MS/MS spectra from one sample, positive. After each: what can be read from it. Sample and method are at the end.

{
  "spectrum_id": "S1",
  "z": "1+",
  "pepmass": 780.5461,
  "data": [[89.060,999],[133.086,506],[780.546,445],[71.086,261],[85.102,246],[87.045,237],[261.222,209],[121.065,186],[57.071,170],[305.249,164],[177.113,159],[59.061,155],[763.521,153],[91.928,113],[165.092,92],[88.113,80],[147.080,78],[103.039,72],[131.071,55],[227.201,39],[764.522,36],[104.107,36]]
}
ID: Tentative composition C40H78NO13+. Retention time: 3.3 min.
Peaks:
57.071 C4H9+
71.086 C5H11+
85.102 C6H13+
87.045 C4H7O2+
89.060 C4H9O2+
103.039 C4H7O3+
121.065 C8H9O+
131.071 C6H11O3+
133.086 C6H13O3+
165.092 C10H13O2+
177.113 C8H17O4+
261.222 C18H29O+
305.249 C20H33O2+
763.521 C40H75O13+ (NH3 lost)
780.546 C40H78NO13+ (precursor)

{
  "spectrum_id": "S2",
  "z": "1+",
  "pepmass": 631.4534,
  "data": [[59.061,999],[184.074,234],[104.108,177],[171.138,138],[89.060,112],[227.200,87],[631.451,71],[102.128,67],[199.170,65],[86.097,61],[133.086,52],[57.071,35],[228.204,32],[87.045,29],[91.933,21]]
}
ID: Tentative composition C33H63N2O9+. Another ion of the same compound would help confirm this. Retention time: 3.3 min.
Peaks:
59.061 C2H7N2+
86.097 C5H12N+
102.128 C6H16N+
104.108 C5H14NO+
171.138 C10H19O2+
184.074 C9H12O4+•
199.170 C12H23O2+
227.200 C14H27O2+
631.451 C33H63N2O9+ (precursor)

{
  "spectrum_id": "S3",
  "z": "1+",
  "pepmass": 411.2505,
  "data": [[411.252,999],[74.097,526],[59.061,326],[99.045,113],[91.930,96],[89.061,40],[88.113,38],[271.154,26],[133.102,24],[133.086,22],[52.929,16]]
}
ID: Ion formula C21H40KO5+; adduct and structure open. Another ion of the same compound would help confirm this. Retention time: 3.3 min.

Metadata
Sample origin: Homo sapiens
MS platform: Q-Exactive
Preparation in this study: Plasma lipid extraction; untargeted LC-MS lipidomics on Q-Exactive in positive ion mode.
Clinical group: normal control
Material: plasma
Method: positive mode LC-MS, Q-Exactive
Dataset: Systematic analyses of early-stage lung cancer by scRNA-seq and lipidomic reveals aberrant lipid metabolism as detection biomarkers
